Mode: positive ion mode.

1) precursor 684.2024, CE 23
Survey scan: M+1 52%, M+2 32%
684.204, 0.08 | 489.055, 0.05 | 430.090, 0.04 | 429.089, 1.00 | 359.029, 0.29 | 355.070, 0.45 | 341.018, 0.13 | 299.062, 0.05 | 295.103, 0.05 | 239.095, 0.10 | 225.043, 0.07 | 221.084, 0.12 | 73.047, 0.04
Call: Reads as siloxane background ion. Retention time: 351 s.

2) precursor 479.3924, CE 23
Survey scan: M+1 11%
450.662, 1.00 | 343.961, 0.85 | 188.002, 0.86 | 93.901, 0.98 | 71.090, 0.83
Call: Composition C29H52NO4+; not identified further. The selected precursor is its M+1 isotope peak. Retention time: 344 s.

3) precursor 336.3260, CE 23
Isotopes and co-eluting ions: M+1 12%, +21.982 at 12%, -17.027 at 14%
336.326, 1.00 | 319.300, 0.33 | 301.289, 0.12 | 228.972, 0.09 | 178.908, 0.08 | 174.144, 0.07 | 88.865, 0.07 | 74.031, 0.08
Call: Ion formula probably C22H42NO+. Retention time: 349 s.
Peak formulas, by exact mass: 301.289: C22H37+ (loss of H2O + NH3); 319.300: C22H39O+ (loss of NH3); 336.326: C22H42NO+ precursor

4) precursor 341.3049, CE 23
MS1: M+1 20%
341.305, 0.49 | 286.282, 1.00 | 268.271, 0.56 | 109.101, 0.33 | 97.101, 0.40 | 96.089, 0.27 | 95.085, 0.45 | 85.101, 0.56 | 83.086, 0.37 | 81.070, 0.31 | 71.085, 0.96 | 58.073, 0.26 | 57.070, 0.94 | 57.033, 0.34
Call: Composition C21H41O3+; not identified further. Retention time: 336 s.
Peak formulas, by exact mass: 57.033: C3H5O+; 57.070: C4H9+; 71.085: C5H11+; 81.070: C6H9+; 83.086: C6H11+; 85.101: C6H13+; 95.085: C7H11+; 97.101: C7H13+; 109.101: C8H13+; 341.305: C21H41O3+ precursor

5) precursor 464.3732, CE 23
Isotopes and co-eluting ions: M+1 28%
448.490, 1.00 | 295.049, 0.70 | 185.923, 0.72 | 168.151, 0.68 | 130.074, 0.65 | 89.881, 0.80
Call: Ion formula probably C28H50NO4+. This scan alone may not settle the call. Some main peaks are unassigned, so the spectrum may be mixed. Retention time: 347 s.

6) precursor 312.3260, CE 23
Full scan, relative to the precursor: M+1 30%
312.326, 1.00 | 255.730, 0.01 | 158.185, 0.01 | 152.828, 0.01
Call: Ion formula probably C20H42NO+. This scan alone may not settle the call. Retention time: 347 s.

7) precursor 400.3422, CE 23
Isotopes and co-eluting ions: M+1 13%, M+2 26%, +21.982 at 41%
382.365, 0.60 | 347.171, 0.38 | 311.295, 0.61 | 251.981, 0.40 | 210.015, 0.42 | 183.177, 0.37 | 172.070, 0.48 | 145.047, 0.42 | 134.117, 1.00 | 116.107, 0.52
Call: Ion formula probably C23H46NO4+. Retention time: 335 s.

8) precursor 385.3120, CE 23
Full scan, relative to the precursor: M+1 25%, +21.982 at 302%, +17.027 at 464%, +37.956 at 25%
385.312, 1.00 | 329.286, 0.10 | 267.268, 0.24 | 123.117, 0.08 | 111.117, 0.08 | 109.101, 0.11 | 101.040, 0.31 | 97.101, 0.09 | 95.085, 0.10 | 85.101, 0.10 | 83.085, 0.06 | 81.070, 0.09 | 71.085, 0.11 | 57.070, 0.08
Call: Unknown. Retention time: 338 s.

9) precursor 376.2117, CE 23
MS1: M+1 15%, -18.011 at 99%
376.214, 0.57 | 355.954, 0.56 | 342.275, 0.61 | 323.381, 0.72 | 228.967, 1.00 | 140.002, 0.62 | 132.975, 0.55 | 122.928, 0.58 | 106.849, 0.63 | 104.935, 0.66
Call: Ion formula probably C21H30NO5+. Another ion of the same compound would help confirm this. Some main peaks are unassigned, so the spectrum may be mixed. Retention time: 341 s.

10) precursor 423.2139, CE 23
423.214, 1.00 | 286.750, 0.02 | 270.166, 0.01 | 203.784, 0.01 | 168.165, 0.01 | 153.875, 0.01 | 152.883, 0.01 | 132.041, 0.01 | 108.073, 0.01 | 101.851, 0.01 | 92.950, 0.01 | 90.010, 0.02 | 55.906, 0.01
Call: Ion formula probably C24H32NaO5+. Another ion of the same compound would help confirm this. The spectrum may be mixed. Retention time: 341 s.

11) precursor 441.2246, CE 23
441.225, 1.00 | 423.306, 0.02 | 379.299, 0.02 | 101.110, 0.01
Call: Ion formula probably C24H34NaO6+. This scan alone may not settle the call. The spectrum may be mixed. Retention time: 345 s.

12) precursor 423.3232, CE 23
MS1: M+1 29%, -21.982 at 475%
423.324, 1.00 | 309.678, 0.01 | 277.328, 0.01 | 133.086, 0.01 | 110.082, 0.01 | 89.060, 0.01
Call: Composition C27H44NaO2+; not identified further. Another ion of the same compound would help confirm this. Retention time: 345 s.

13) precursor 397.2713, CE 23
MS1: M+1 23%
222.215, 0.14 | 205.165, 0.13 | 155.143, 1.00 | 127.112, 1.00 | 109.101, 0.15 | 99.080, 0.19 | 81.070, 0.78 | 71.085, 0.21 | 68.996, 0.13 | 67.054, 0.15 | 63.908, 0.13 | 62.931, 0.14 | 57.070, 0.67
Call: Ion formula probably C21H42KO4+. Another ion of the same compound would help confirm this. Retention time: 340 s.
Peak formulas, by exact mass: 57.070: C4H9+; 67.054: C5H7+; 71.085: C5H11+; 81.070: C6H9+; 99.080: C6H11O+; 109.101: C8H13+; 127.112: C8H15O+; 155.143: C10H19O+

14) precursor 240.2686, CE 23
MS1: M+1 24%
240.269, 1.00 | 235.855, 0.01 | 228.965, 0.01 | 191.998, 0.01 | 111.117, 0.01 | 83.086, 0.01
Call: Ion formula probably C16H34N+. Retention time: 344 s.

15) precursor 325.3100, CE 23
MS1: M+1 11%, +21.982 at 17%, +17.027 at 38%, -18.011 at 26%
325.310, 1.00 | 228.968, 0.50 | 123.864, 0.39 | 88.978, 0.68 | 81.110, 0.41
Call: Ion formula probably C21H41O2+. Another ion of the same compound would help confirm this. Retention time: 350 s.

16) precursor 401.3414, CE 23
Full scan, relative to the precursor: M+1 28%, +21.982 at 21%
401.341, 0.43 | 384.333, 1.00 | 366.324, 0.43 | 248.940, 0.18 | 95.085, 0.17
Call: Composition C27H45O2+; not identified further. This scan alone may not settle the call. Some main peaks are unassigned, so the spectrum may be mixed. Retention time: 345 s.

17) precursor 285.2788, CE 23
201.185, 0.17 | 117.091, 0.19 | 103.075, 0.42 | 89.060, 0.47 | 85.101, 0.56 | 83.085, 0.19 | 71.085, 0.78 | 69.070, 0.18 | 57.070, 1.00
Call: [M+H]+ of C18H36O2; probably stearic acid, CCCCCCCCCCCCCCCCCC(=O)O or a near isomer. Class: Fatty Acyls. The spectrum may be mixed. Retention time: 337 s.
Possible structures for C18H36O2 [M+H]+ (probability): stearic acid, CCCCCCCCCCCCCCCCCC(=O)O (25%); ethyl hexadecanoate, CCCCCCCCCCCCCCCC(=O)OCC (6%); something else (69%)
Peak formulas, by exact mass: 57.070: C4H9+; 69.070: C5H9+; 71.085: C5H11+; 83.085: C6H11+; 85.101: C6H13+; 103.075: C5H11O2+ (loss of C13H26); 117.091: C6H13O2+ (loss of C12H24); 201.185: C12H25O2+ (loss of C6H12)

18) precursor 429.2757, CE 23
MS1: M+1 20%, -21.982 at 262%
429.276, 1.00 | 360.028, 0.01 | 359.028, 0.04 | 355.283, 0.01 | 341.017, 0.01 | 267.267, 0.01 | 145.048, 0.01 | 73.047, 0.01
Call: Reads as siloxane background ion. Retention time: 337 s.

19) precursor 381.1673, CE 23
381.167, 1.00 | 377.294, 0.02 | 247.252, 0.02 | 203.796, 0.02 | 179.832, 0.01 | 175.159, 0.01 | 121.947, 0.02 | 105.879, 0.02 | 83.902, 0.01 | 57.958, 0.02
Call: Ion formula probably C21H26NaO5+. The spectrum may be mixed. Retention time: 349 s.

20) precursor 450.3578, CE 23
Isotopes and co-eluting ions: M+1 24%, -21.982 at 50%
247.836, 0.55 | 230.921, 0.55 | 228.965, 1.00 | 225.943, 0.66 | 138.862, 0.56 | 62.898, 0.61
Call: Ion formula probably C27H48NO4+. Some main peaks are unassigned, so the spectrum may be mixed. Retention time: 335 s.

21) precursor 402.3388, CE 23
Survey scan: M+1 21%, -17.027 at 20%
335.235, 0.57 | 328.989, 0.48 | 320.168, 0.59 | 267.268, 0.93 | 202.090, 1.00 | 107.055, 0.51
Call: Ion formula probably C23H46NO4+. The selected precursor is its M+2 isotope peak. Retention time: 336 s.

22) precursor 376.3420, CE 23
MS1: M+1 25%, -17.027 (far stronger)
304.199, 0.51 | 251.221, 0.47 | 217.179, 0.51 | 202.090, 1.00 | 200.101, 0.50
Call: Ion formula probably C21H46NO4+. Retention time: 338 s.

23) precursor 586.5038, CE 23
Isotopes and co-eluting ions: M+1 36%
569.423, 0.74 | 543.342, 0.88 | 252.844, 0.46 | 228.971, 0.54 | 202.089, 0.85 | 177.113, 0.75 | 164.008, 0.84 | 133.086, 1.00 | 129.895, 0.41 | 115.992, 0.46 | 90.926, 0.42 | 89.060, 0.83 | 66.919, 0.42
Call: Composition C34H68NO6+; not identified further. This scan alone may not settle the call. Some main peaks are unassigned, so the spectrum may be mixed. Retention time: 351 s.

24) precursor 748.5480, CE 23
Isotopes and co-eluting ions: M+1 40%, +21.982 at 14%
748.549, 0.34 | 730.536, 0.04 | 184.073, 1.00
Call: Ion formula probably C40H79NO9P+. Retention time: 350 s.
Peak formulas, by exact mass: 184.073: C5H15NO4P+; 748.549: C40H79NO9P+ precursor

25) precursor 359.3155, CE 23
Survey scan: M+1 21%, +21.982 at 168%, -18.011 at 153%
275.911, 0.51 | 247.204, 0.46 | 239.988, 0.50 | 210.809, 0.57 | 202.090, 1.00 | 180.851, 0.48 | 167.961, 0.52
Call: Composition C21H43O4+; not identified further. Another ion of the same compound would help confirm this. Some main peaks are unassigned, so the spectrum may be mixed. Retention time: 337 s.

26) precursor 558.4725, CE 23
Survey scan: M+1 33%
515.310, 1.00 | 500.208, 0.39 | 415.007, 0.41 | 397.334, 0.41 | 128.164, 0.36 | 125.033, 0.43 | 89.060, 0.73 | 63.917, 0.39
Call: Composition C32H64NO6+; not identified further. This scan alone may not settle the call. Retention time: 335 s.

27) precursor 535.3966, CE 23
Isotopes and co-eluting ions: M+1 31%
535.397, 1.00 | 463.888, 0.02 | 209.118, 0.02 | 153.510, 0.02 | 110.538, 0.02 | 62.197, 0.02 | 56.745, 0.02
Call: Ion formula probably C30H56NaO6+. Another ion of the same compound would help confirm this. Retention time: 350 s.

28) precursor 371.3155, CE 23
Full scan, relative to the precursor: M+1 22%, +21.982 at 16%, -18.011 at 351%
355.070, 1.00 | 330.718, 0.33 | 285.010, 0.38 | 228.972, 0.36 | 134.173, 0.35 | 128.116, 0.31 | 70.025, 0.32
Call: Reads as siloxane background ion. This scan alone may not settle the call. Retention time: 343 s.

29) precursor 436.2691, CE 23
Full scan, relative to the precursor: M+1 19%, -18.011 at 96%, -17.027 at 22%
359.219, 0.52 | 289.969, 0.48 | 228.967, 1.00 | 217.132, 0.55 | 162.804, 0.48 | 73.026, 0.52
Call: Ion formula probably C24H38NO6+. This scan alone may not settle the call. Retention time: 341 s.

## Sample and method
Source: Homo sapiens
Acquired on: Thermo Orbitrap Exploris 240
Preparation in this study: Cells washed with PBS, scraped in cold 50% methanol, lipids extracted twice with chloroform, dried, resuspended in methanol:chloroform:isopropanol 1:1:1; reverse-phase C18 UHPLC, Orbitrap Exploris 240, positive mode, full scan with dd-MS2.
Material: cultured fibroblast cells
Treatment: HCMV infection (TB40/E-GFP)
Time: 48 hours post infection
Strain: HFF-hTERT fibroblasts
Sample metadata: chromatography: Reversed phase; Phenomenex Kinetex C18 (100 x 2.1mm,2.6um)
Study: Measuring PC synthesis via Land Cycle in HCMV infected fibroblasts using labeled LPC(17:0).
